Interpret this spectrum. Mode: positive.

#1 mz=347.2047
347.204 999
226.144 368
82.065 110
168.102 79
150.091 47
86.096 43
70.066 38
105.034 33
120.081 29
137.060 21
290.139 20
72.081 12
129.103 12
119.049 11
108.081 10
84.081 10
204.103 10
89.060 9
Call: Fragments with one fitting formula: 150.091 C9H12NO+, 120.081 C8H10N+, 86.096 C5H12N+, 82.065 C5H8N+, 70.066 C4H8N+. It comes off at 3.0 min.

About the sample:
Sample origin: Homo sapiens
Mass spectrometer: Q Exactive
Study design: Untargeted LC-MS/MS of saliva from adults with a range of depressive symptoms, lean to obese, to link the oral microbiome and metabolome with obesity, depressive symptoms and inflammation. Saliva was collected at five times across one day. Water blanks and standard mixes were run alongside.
Run details: time: waking; extract: 80% methanol; material: saliva
Project: SEED - Saliva Dataset
Accession: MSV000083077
